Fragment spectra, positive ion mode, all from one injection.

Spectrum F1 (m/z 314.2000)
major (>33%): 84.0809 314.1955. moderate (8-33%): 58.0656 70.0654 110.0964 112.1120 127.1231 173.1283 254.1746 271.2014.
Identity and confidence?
Fragments with one fitting formula: 127.1231 C7H15N2+, 112.1120 C7H14N+, 110.0964 C7H12N+, 84.0809 C5H10N+, 70.0654 C4H8N+, 58.0656 C3H8N+. Often a marker: 84.0809 (lysine or pipecolate immonium), 70.0654 (proline immonium); isomers are possible. No confident formula. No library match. RT = 2.6 min

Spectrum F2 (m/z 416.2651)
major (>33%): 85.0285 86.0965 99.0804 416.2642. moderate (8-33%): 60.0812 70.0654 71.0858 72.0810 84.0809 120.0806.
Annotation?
Tentatively the lipid CAR 14:2;O3 (C21H37NO7, [M+H]+). A better scan would help confirm this. RT = 2.6 min

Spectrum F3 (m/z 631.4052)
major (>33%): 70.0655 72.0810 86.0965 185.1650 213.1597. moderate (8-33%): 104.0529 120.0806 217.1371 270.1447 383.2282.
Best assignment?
Ion C29H55N6O9+, likely [M+H]+ of C29H54N6O9; structure open. A better scan would help confirm this. RT = 2.7 min

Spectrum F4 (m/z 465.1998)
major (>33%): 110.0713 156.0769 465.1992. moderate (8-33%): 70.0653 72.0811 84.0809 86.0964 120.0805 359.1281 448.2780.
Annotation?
Tentative composition C21H29N4O8+. The call may need more than this one scan. RT = 2.7 min

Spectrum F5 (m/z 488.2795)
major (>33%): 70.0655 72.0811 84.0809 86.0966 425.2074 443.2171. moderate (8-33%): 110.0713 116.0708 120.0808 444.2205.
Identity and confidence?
Fragments with one fitting formula: 120.0808 C8H10N+, 116.0708 C5H10NO2+, 86.0966 C5H12N+, 84.0809 C5H10N+, 72.0811 C4H10N+, 70.0655 C4H8N+. Often a marker: 120.0808 (phenylalanine immonium), 86.0966 (leucine or isoleucine immonium), 84.0809 (lysine or pipecolate immonium); isomers are possible. No confident formula. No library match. RT = 2.7 min

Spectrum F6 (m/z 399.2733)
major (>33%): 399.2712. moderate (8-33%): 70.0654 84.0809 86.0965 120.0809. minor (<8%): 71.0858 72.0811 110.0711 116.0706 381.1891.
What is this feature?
Fragments with one fitting formula: 120.0809 C8H10N+, 116.0706 C5H10NO2+, 86.0965 C5H12N+, 84.0809 C5H10N+, 72.0811 C4H10N+, 71.0858 C5H11+, 70.0654 C4H8N+. Often a marker: 120.0809 (phenylalanine immonium), 86.0965 (leucine or isoleucine immonium), 84.0809 (lysine or pipecolate immonium); isomers are possible. No confident formula. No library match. RT = 2.7 min

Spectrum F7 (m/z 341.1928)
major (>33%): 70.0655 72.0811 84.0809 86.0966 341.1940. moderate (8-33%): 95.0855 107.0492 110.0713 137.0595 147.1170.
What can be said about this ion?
Fragments with one fitting formula: 147.1170 C11H15+, 95.0855 C7H11+, 86.0966 C5H12N+, 84.0809 C5H10N+, 72.0811 C4H10N+, 70.0655 C4H8N+. Often a marker: 86.0966 (leucine or isoleucine immonium), 84.0809 (lysine or pipecolate immonium), 70.0655 (proline immonium); isomers are possible. Ranked ion formulas (unconfirmed): C13H29N2O8+ (86% of fragment height). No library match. RT = 2.8 min

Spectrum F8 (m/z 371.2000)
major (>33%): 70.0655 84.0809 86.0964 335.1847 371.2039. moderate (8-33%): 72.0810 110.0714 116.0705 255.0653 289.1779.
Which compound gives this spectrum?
Fragments with one fitting formula: 116.0705 C5H10NO2+, 86.0964 C5H12N+, 84.0809 C5H10N+, 72.0810 C4H10N+, 70.0655 C4H8N+. Often a marker: 86.0964 (leucine or isoleucine immonium), 84.0809 (lysine or pipecolate immonium), 70.0655 (proline immonium); isomers are possible. No confident formula. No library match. RT = 2.8 min

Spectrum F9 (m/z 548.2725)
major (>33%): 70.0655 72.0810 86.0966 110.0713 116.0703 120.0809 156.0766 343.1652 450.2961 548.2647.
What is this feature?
Losses from the precursor: H3PO4 to 450.2961. Fragments with one fitting formula: 120.0809 C8H10N+, 116.0703 C5H10NO2+, 86.0966 C5H12N+, 72.0810 C4H10N+, 70.0655 C4H8N+. Often a marker: 120.0809 (phenylalanine immonium), 86.0966 (leucine or isoleucine immonium), 70.0655 (proline immonium); isomers are possible. No confident formula. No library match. RT = 2.8 min

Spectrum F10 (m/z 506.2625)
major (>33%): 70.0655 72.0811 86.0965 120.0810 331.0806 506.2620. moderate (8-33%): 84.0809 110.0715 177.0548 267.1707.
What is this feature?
Fragments with one fitting formula: 120.0810 C8H10N+, 86.0965 C5H12N+, 84.0809 C5H10N+, 72.0811 C4H10N+, 70.0655 C4H8N+. Often a marker: 120.0810 (phenylalanine immonium), 86.0965 (leucine or isoleucine immonium), 84.0809 (lysine or pipecolate immonium); isomers are possible. No confident formula. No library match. RT = 2.8 min

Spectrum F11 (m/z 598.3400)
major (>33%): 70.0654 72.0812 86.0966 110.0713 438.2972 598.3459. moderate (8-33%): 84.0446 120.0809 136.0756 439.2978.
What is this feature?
Fragments with one fitting formula: 120.0809 C8H10N+, 86.0966 C5H12N+, 84.0446 C4H6NO+, 72.0812 C4H10N+, 70.0654 C4H8N+. Often a marker: 120.0809 (phenylalanine immonium), 86.0966 (leucine or isoleucine immonium), 84.0446 (glutamate or glutamine fragment); isomers are possible. No confident formula. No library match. RT = 2.9 min

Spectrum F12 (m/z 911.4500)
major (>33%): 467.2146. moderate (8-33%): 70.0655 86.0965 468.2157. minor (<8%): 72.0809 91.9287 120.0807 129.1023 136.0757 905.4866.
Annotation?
Fragments with one fitting formula: 86.0965 C5H12N+, 70.0655 C4H8N+. Often a marker: 86.0965 (leucine or isoleucine immonium), 70.0655 (proline immonium); isomers are possible. No confident formula. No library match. RT = 2.9 min

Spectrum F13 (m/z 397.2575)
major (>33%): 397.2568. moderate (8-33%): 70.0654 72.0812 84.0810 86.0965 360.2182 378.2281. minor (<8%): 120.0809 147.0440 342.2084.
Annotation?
Fragments with one fitting formula: 120.0809 C8H10N+, 86.0965 C5H12N+, 84.0810 C5H10N+, 72.0812 C4H10N+, 70.0654 C4H8N+. Often a marker: 120.0809 (phenylalanine immonium), 86.0965 (leucine or isoleucine immonium), 84.0810 (lysine or pipecolate immonium); isomers are possible. No confident formula. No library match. RT = 2.9 min

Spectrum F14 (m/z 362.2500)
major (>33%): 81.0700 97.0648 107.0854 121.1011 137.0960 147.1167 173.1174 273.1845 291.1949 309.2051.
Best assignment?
Fragments with one fitting formula: 147.1167 C11H15+, 121.1011 C9H13+, 107.0854 C8H11+, 81.0700 C6H9+. No confident formula. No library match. RT = 2.9 min

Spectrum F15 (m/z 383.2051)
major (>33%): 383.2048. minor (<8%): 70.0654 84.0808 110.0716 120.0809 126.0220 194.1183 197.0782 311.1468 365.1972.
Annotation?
Fragments with one fitting formula: 120.0809 C8H10N+, 84.0808 C5H10N+, 70.0654 C4H8N+. Often a marker: 120.0809 (phenylalanine immonium), 84.0808 (lysine or pipecolate immonium), 70.0654 (proline immonium); isomers are possible. Ranked ion formulas (unconfirmed): C14H32N4O6P+ (97% of fragment height). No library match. RT = 3.0 min

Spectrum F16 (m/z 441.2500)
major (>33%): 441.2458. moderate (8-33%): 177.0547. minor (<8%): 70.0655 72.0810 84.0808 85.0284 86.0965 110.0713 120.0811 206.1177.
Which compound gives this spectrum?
Fragments with one fitting formula: 120.0811 C8H10N+, 86.0965 C5H12N+, 85.0284 C4H5O2+, 84.0808 C5H10N+, 72.0810 C4H10N+, 70.0655 C4H8N+. Often a marker: 120.0811 (phenylalanine immonium), 86.0965 (leucine or isoleucine immonium), 84.0808 (lysine or pipecolate immonium); isomers are possible. Ranked ion formulas (unconfirmed): C24H33N4O4+ (92% of fragment height). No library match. RT = 3.0 min

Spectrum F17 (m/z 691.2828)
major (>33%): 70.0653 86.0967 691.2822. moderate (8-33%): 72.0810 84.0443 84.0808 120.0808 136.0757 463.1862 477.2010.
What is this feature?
Tentative composition C35H44N2NaO11+. This ion alone may not settle the call. RT = 3.0 min

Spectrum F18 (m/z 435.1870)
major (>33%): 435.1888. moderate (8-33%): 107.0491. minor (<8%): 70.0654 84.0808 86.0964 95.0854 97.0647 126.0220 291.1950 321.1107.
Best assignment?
Ion C23H28N2NaO5+, likely [M+Na]+ of C23H28N2O5; structure open. Class: Cinnamic acids and derivatives. This ion alone may not settle the call. RT = 3.0 min

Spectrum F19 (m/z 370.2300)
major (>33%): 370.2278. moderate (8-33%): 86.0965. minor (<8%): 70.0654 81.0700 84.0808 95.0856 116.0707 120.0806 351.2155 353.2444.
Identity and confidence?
Fragments with one fitting formula: 120.0806 C8H10N+, 116.0707 C5H10NO2+, 95.0856 C7H11+, 86.0965 C5H12N+, 84.0808 C5H10N+, 81.0700 C6H9+, 70.0654 C4H8N+. Often a marker: 120.0806 (phenylalanine immonium), 86.0965 (leucine or isoleucine immonium), 84.0808 (lysine or pipecolate immonium); isomers are possible. No confident formula. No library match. RT = 3.0 min

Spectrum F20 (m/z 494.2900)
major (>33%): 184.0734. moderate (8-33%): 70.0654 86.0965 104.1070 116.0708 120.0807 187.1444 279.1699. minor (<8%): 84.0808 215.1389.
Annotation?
Ion C23H45NO8P+, likely [M+H]+ of C23H44NO8P; structure open. Class: Glycerophospholipids. RT = 3.0 min

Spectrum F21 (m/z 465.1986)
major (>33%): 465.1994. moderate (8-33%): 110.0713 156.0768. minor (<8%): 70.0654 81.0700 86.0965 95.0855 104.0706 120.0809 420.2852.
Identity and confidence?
Ion C24H30N2NaO6+, likely [M+Na]+ of C24H30N2O6; structure open. This ion alone may not settle the call. RT = 3.1 min

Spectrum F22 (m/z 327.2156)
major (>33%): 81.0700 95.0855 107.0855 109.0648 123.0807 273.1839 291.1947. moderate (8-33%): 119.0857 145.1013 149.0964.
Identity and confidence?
Losses from the precursor: 2 H2O to 291.1947, 3 H2O to 273.1839. Fragments with one fitting formula: 145.1013 C11H13+, 119.0857 C9H11+, 107.0855 C8H11+, 95.0855 C7H11+, 81.0700 C6H9+. No confident formula. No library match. RT = 3.2 min

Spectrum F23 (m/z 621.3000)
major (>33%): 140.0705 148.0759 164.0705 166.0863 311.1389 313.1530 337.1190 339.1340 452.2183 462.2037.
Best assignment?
No confident formula. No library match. RT = 3.2 min

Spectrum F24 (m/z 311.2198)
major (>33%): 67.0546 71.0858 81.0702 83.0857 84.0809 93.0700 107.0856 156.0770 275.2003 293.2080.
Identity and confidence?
Losses from the precursor: H2O to 293.2080, 2 H2O to 275.2003. Fragments with one fitting formula: 107.0856 C8H11+, 93.0700 C7H9+, 84.0809 C5H10N+, 83.0857 C6H11+, 81.0702 C6H9+, 71.0858 C5H11+, 67.0546 C5H7+. Often a marker: 84.0809 (lysine or pipecolate immonium); isomers are possible. No confident formula. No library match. RT = 3.3 min

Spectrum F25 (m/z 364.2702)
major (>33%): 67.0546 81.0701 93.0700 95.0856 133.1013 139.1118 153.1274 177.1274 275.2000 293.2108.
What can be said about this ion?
Tentative composition C18H38NO6+. RT = 3.3 min

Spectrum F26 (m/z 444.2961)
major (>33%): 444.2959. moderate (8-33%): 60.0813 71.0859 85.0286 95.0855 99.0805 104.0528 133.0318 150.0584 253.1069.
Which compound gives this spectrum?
Ion C23H42NO7+, likely [M+H]+ of C23H41NO7; structure open. A better scan would help confirm this. RT = 3.3 min

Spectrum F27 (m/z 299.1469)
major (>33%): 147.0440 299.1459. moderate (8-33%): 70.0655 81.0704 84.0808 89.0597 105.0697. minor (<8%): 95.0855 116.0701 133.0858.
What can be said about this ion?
Fragments with one fitting formula: 116.0701 C5H10NO2+, 105.0697 C8H9+, 95.0855 C7H11+, 89.0597 C4H9O2+, 84.0808 C5H10N+, 81.0704 C6H9+, 70.0655 C4H8N+. Often a marker: 89.0597 (polyethylene glycol unit), 84.0808 (lysine or pipecolate immonium), 70.0655 (proline immonium); isomers are possible. No confident formula. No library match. RT = 3.3 min

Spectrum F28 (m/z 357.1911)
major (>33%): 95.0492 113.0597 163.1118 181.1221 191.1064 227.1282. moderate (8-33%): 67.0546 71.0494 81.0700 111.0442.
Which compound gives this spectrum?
Fragments with one fitting formula: 81.0700 C6H9+, 67.0546 C5H7+. Ranked ion formulas (unconfirmed): C19H25N4O3+ (100% of fragment height). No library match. RT = 3.3 min

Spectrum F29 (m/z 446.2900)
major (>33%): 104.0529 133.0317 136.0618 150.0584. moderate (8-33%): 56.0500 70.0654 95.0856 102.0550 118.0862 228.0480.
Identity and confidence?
Tentative composition C23H44NO5S+. A better scan would help confirm this. RT = 3.3 min

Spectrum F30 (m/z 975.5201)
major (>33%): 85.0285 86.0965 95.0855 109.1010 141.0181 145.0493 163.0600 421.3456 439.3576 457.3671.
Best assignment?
Fragments with one fitting formula: 109.1010 C8H13+, 95.0855 C7H11+, 86.0965 C5H12N+, 85.0285 C4H5O2+. Often a marker: 86.0965 (leucine or isoleucine immonium); isomers are possible. No confident formula. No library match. RT = 3.4 min

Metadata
Species: Mus musculus
MS platform: Q Exactive
Study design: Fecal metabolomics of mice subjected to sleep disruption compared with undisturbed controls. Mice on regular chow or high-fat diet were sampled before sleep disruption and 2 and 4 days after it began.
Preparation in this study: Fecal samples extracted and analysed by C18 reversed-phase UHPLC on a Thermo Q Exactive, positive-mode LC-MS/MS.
Medium: regular chow diet
Treatment: control (no sleep disruption)
Strain: C57BL/6N
Method: C18 RP UHPLC, Q Exactive, positive mode
Time: before sleep disruption
Material: feces
Latitude and longitude as deposited: 42.06 N, 87.67 W
Data set: ONR MouseStudy
Tags: Sleep Disruption
Accession: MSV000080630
